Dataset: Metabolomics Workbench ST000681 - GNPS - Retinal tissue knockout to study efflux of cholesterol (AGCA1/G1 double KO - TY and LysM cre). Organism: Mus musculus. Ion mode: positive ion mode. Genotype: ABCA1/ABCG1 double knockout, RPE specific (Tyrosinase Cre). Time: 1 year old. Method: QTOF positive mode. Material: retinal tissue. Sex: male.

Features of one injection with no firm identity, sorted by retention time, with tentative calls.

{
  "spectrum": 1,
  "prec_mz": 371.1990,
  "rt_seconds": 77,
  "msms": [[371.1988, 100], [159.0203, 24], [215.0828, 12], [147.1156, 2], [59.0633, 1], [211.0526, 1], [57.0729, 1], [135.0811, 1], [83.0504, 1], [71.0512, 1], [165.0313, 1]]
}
Reads as metal adduct ion.

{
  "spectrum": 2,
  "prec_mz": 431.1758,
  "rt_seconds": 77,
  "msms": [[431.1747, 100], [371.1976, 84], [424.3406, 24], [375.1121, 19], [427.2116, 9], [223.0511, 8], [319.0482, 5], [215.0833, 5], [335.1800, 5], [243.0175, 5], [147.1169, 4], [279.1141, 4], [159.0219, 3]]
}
Mass differences fit C4H8 to 375.1121. Formula candidates: C21H27N4O4S+, score 0.09.

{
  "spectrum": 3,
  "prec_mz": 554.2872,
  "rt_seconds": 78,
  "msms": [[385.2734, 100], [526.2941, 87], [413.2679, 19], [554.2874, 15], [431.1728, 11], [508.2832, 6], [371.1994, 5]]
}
Mass differences fit CO to 526.2941, C2H8NO4P to 413.2679. Formula candidates: C26H46NNaO8P+, score 0.34; C30H40N3O7+, score 0.26; C27H44N3O7S+, score 0.12.

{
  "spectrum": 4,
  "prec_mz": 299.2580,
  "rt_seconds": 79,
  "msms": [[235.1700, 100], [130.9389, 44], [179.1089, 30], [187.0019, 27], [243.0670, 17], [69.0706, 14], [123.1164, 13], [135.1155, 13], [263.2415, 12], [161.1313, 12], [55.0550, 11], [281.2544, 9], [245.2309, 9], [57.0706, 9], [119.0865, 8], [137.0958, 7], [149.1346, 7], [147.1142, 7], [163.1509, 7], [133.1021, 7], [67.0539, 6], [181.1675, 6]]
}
Tentative composition C18H35O3+. Much of the strong signal is not assigned to this ion.

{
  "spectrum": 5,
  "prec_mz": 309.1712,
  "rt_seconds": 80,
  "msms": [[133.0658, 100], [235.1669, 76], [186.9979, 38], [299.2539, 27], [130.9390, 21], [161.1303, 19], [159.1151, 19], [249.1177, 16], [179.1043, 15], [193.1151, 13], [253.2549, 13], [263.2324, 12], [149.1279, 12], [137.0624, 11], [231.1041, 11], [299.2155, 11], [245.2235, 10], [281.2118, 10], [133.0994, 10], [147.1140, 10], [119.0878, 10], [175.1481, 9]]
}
Tentative composition C17H25O5+. This spectrum alone may not be enough to confirm it. Much of the strong signal is not assigned to this ion.

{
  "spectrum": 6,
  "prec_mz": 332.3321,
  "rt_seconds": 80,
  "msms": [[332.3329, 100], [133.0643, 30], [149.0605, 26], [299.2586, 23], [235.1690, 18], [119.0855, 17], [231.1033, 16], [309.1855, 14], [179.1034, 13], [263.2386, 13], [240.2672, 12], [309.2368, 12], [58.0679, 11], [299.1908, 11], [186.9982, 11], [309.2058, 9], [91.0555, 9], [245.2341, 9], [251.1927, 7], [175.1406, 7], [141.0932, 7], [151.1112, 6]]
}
Tentative composition C23H42N+. A better scan would help confirm this. Much of the strong signal is not assigned to this ion.

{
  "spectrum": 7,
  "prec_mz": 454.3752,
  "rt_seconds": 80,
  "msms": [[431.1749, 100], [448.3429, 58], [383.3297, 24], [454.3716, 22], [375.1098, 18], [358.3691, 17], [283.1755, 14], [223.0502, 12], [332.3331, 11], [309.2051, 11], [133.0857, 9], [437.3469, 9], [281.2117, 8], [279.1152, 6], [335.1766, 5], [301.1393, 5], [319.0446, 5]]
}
Tentative composition C23H52NO7+. A better scan would help confirm this. Much of the strong signal is not assigned to this ion.

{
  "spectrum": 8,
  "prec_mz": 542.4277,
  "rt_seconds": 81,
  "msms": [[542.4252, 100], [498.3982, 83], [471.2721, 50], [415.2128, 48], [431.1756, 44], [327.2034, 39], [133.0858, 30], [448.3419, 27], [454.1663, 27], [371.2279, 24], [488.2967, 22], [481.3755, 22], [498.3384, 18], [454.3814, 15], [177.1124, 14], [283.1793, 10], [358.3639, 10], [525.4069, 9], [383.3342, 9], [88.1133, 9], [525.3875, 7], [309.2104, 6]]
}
Tentative composition C27H60NO9+. This spectrum alone may not be enough to confirm it.

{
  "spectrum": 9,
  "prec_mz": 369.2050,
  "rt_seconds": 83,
  "msms": [[301.1416, 100, "C18H21O4+ (C5H8 lost)"], [119.0859, 57, "C9H11+"], [369.2058, 26, "precursor"], [149.0224, 17, "C8H5O3+"], [366.2595, 10], [195.1224, 7], [133.0634, 5], [349.2873, 4]]
}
Tentative composition C23H29O4+. A better scan would help confirm this.

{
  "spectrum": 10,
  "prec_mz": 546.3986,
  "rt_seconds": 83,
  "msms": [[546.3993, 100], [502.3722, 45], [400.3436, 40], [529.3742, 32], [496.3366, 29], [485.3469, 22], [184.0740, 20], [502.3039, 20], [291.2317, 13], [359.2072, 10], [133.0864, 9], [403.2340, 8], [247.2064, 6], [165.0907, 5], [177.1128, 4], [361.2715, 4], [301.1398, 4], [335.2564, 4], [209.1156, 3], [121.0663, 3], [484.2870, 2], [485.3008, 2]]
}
Mass differences fit NH3 to 529.3742, C6H10O4 to 400.3436. Formula candidates: C29H56NO8+, score 0.74. The first would be C29H52O8 as [M+NH4]+. Assuming C29H56NO8+: fragments: 529.3742 C29H53O8+, 502.3722 C27H52NO7+, 485.3469 C27H49O7+, 403.2340 C20H35O8+, 400.3436 C23H46NO4+, 359.2072 C18H31O7+, 291.2317 C19H31O2+, 247.2064 C17H27O+, 165.0907 C10H13O2+, 121.0663 C8H9O+.

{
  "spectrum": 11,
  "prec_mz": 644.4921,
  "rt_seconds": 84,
  "msms": [[644.4954, 100, "precursor"], [459.2805, 23, "C20H43O11+ (C12H27N lost)"], [547.2697, 15], [546.4003, 9, "C29H56NO8+ (C3H14O3 lost)"], [133.0861, 7, "C6H13O3+"], [177.1122, 5, "C8H17O4+"], [564.2935, 4], [547.3997, 4], [413.1970, 3], [627.4688, 3, "C32H67O11+ (NH3 lost)"], [529.3777, 3], [279.1240, 2, "C15H19O5+"], [89.0611, 2, "C4H9O2+"], [502.3730, 2], [530.3715, 2], [415.2528, 1, "C18H39O10+"], [496.3391, 1], [221.1384, 1, "C10H21O5+"], [642.4376, 1], [485.3472, 1], [564.1841, 1]]
}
Composition C32H70NO11+; not identified further. Likely class: Organooxygen compounds. A better scan would help confirm this.

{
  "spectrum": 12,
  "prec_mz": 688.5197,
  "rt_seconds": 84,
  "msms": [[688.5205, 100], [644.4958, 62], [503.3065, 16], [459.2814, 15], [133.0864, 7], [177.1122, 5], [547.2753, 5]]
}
Tentative composition C34H74NO12+. A better scan would help confirm this.

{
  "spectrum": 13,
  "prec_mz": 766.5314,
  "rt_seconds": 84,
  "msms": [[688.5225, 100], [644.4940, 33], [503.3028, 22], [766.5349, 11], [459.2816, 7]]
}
Tentative composition C39H76NO13+. A better scan would help confirm this.

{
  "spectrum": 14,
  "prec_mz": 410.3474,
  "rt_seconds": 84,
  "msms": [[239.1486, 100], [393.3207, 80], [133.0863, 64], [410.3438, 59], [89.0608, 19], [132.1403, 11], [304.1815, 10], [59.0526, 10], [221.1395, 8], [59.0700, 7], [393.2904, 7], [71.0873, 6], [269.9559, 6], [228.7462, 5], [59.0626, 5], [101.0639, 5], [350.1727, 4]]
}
Mass differences fit NH3 to 393.3207. By mass alone: 89.0608 C4H9O2+.

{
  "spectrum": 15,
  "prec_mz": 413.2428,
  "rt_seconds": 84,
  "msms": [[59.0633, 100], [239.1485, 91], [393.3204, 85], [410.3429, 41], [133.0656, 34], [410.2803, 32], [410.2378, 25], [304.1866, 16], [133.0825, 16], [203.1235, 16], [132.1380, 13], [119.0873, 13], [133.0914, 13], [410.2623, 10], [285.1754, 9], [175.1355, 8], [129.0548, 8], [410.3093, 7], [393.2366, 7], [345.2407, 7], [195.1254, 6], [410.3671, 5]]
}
Composition C24H33N2O4+; not identified further. Another ion of the same compound would help confirm this. Much of the strong signal is not assigned to this ion.

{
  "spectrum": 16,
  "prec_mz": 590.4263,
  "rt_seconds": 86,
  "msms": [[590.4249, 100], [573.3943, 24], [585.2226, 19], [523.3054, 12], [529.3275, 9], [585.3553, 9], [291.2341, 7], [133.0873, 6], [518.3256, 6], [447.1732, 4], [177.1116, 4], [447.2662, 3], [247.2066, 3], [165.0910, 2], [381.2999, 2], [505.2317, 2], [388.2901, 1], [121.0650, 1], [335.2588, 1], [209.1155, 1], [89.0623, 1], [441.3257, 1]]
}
Composition C31H60NO9+; not identified further. A better scan would help confirm this.

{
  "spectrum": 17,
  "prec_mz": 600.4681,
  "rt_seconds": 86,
  "msms": [[600.4687, 100, "precursor"], [590.4275, 28], [415.2551, 28, "C18H39O10+ (C12H27N lost)"], [133.0866, 9, "C6H13O3+"], [573.3989, 9], [177.1119, 6, "C8H17O4+"], [585.2290, 4], [583.4424, 3, "C30H63O10+ (NH3 lost)"], [523.3054, 2], [89.0610, 2, "C4H9O2+"], [291.2315, 2, "C19H31O2+"], [585.3559, 2], [221.1402, 2, "C10H21O5+"], [371.2308, 1, "C16H35O9+"], [518.3220, 1]]
}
Composition C30H66NO10+; not identified further.

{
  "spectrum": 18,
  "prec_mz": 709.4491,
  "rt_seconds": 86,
  "msms": [[600.4645, 100], [709.4523, 96, "precursor"], [678.4785, 61], [605.4257, 50, "C32H61O10+ (C2H9KO2 lost)"], [605.3241, 33], [415.2556, 23, "C18H39O10+"], [590.4272, 15], [661.4504, 10]]
}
Tentative composition C34H70KO12+. Another ion of the same compound would help confirm this.

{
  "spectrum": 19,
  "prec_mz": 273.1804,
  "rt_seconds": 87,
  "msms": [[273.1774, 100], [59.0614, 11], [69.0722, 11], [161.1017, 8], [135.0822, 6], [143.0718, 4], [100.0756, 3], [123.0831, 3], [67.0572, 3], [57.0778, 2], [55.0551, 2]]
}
By mass alone: 59.0614 C2H7N2+, 55.0551 C4H7+.

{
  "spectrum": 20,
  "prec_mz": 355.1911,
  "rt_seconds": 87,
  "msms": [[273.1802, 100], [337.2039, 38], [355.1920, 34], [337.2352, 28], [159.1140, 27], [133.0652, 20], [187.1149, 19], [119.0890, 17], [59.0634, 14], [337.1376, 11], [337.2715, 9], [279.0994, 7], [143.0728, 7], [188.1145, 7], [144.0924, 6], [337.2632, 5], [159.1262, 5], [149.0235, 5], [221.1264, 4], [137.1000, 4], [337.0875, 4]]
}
Composition C22H27O4+; not identified further. Another ion of the same compound would help confirm this. Much of the strong signal is not assigned to this ion.

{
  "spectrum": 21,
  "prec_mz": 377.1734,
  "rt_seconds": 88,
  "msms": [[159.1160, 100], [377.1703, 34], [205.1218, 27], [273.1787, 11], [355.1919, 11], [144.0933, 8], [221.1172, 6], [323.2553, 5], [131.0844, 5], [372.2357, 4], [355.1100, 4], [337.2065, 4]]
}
C22H26NaO4+; most likely C22H26O4 as [M+Na]+. No structure assigned. Another ion of the same compound would help confirm this.

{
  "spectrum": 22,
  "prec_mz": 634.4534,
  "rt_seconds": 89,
  "msms": [[301.1418, 100, "C18H21O4+"], [634.4492, 55, "precursor"], [489.2232, 39], [579.3635, 29], [579.2882, 14], [458.3462, 11, "C25H48NO6+ (C8H16O4 lost)"], [617.4342, 10], [441.3233, 10, "C25H45O6+ (C8H19NO4 lost)"], [389.2702, 8], [450.3582, 8], [431.1777, 7], [530.2969, 7], [506.2484, 7], [369.1726, 6], [189.1250, 5], [315.1816, 5, "C16H27O6+"], [249.1143, 4, "C14H17O4+"], [530.2496, 4], [88.1134, 4]]
}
Tentatively Nonoxynol-9, CCCCCCCCCc1ccc(OCCOCCOCCOCCOCCOCCOCCOCCOCCO)cc1 (C33H60O10, [M+NH4]+). A better scan would help confirm this.
Candidates for C33H60O10 [M+NH4]+, with the chance of each: Nonoxynol-9, CCCCCCCCCc1ccc(OCCOCCOCCOCCOCCOCCOCCOCCOCCO)cc1 (0.58); CCC(C)CCC(CC)c1ccc(OCCOCCOCCOCCOCCOCCOCCOCCOCCO)cc1 (0.06); CCC(C)CC(C)(CC)c1ccc(OCCOCCOCCOCCOCCOCCOCCOCCOCCO)cc1 (0.05); CCCCCCC(C)(C)c1ccc(OCCOCCOCCOCCOCCOCCOCCOCCOCCO)cc1 (0.03); none of these (0.28)
